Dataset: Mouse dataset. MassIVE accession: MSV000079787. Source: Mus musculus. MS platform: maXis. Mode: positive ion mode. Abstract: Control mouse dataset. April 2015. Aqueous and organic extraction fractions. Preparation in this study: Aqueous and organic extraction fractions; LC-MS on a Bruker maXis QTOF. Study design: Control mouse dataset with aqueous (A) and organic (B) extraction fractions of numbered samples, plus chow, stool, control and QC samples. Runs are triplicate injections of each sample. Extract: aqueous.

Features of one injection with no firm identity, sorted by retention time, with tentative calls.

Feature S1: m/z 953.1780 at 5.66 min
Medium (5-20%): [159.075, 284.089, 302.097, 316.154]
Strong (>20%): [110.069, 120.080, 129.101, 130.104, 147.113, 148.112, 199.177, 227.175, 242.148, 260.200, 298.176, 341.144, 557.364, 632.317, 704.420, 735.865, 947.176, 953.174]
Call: By mass alone: 159.075 C6H11N2O3+, 148.112 C10H14N+, 120.080 C8H10N+. Possible markers: 120.080 (phenylalanine immonium).

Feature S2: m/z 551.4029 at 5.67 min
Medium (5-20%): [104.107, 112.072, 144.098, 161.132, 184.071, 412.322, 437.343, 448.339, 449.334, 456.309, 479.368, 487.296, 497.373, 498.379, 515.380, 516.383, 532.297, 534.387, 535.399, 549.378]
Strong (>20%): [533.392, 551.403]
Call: Losses from the precursor: H2O to 533.392, 2 H2O to 515.380. By mass alone: 161.132 C12H17+, 104.107 C5H14NO+. Possible markers: 104.107 (choline).

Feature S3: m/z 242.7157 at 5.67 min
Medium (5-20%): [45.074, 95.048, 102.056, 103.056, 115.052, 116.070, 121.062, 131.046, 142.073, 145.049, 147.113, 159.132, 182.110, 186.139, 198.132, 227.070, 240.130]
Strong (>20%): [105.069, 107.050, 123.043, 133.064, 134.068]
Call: Unknown.

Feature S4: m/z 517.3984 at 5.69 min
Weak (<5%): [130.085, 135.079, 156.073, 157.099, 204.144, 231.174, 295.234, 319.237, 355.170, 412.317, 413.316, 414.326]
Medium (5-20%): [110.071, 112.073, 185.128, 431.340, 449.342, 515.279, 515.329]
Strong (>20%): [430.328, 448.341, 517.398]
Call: No confident match or formula.

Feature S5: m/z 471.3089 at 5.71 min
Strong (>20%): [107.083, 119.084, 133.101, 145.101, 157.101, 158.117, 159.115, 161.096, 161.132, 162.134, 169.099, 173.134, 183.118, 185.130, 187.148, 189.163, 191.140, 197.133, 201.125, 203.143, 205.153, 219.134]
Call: C29H43O5+; most likely C29H42O5 as [M+H]+. No structure assigned. Estimated probability 0.80.

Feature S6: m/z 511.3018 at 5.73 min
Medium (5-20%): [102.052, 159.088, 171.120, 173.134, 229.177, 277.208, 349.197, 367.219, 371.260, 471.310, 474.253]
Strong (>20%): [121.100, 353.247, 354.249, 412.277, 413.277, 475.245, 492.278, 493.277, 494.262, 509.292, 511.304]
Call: Composition C29H44NaO6+; not identified further. This ion alone may not settle the call.

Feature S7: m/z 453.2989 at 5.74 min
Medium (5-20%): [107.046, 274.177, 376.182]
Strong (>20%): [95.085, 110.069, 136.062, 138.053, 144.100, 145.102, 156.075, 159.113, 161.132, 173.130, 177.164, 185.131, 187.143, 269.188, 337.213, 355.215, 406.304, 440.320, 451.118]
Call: Ion formula probably C29H41O4+. This ion alone may not settle the call. Much of the strong signal is not assigned to this ion.

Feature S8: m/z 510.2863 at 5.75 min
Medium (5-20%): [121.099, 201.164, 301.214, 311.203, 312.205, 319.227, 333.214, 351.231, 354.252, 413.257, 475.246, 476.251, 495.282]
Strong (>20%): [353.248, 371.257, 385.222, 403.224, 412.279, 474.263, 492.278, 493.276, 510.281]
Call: Losses from the precursor: H2O + NH3 to 475.246, 2 H2O to 474.263.

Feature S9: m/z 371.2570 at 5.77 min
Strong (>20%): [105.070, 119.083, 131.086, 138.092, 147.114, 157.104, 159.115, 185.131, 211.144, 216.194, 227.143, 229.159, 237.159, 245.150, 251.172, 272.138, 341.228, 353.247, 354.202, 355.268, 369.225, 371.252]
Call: Losses from the precursor: H2O to 353.247. Composition C24H35O3+; not identified further. Much of the strong signal is not assigned to this ion.

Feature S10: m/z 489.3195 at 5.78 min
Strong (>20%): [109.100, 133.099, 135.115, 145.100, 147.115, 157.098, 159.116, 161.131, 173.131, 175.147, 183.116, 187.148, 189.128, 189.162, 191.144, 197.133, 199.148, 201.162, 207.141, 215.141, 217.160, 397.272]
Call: Ion formula probably C29H45O6+. Estimated probability 0.86.

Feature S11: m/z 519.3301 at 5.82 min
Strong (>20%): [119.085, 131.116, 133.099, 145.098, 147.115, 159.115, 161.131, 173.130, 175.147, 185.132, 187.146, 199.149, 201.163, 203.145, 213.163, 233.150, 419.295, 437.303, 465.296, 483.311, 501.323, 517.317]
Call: Losses from the precursor: 3 H2O to 465.296. C30H47O7+; most likely C30H46O7 as [M+H]+. No structure assigned. Likely class: Prenol lipids. Estimated probability 0.93.

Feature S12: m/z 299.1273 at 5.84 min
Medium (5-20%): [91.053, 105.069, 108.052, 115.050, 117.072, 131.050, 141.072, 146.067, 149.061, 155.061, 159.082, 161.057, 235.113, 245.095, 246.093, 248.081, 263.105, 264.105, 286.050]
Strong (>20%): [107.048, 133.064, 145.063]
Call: Losses from the precursor: 3 H2O to 245.095. [M+H]+ of C18H18O4, probably Enterolactone, O=C1OCC(Cc2cccc(O)c2)C1Cc1cccc(O)c1. Likely class: Furanoid lignans. Estimated probability 0.86.
Structure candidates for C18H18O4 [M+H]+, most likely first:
- 0.86 Enterolactone, O=C1OCC(Cc2cccc(O)c2)C1Cc1cccc(O)c1
- 0.14 not listed

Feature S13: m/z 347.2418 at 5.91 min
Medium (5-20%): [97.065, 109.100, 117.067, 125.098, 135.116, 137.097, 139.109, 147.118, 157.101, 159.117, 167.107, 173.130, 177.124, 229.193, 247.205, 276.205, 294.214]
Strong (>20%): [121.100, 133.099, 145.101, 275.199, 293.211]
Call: C18H35O6+; most likely C18H34O6 as [M+H]+. No structure assigned. Likely class: Fatty Acyls. Estimated probability 0.95.
Structure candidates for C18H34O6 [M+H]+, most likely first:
- 0.30 Phloionic acid, O=C(O)CCCCCCCC(O)C(O)CCCCCCCC(=O)O
- 0.70 not listed

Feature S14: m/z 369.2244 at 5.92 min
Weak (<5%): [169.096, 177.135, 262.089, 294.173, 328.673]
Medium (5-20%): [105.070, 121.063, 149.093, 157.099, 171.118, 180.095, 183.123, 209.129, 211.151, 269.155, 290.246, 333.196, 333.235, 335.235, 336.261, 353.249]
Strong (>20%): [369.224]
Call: Composition C18H34NaO6+; not identified further. This ion alone may not settle the call.

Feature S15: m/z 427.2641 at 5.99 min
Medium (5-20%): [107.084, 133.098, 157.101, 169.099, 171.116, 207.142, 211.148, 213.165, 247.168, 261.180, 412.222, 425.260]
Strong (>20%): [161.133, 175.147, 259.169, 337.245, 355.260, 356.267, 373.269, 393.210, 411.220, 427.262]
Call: By mass alone: 171.116 C13H15+, 157.101 C12H13+.

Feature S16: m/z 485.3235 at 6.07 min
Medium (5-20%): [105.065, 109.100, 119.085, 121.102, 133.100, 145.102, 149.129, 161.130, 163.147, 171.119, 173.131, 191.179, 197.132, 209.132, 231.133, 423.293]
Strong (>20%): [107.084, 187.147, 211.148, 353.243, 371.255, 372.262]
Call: Ion formula probably C30H45O5+. This scan alone may not settle the call. Estimated probability 0.75.

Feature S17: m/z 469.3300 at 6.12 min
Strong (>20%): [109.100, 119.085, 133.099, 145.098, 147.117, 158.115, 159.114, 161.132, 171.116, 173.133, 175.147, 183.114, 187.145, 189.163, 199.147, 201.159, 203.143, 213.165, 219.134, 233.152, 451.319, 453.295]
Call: Losses from the precursor: H2O to 451.319. Composition C30H45O4+; not identified further. Estimated probability 0.97.

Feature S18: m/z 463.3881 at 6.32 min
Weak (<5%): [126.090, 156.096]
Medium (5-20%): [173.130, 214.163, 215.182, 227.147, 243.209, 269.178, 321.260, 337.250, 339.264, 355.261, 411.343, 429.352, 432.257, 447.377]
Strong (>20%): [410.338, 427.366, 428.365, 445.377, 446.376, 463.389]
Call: Losses from the precursor: H2O to 445.377, 2 H2O to 427.366. Composition C28H51N2O3+; not identified further. This scan alone may not settle the call. Estimated probability 0.95.

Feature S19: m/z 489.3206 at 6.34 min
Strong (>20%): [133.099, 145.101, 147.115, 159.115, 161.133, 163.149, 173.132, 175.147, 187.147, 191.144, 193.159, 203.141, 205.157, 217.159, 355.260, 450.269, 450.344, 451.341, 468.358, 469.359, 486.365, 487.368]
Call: Ion formula probably C29H45O6+.

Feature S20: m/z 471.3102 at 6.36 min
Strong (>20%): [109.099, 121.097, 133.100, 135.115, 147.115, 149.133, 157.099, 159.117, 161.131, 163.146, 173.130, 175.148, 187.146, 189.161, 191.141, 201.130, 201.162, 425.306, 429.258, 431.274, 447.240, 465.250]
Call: Losses from the precursor: CH2O2 to 425.306. C29H43O5+; most likely C29H42O5 as [M+H]+. No structure assigned. Estimated probability 0.82.

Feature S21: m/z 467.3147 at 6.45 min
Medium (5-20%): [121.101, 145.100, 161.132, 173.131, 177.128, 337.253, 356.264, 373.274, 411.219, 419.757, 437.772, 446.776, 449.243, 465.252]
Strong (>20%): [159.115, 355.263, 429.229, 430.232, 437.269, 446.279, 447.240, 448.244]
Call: By mass alone: 161.132 C12H17+, 121.101 C9H13+.

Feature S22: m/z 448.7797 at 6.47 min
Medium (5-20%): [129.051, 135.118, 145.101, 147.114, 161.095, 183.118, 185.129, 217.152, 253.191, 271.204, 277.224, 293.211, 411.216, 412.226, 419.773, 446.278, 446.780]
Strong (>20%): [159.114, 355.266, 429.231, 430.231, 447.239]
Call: By mass alone: 145.101 C11H13+.
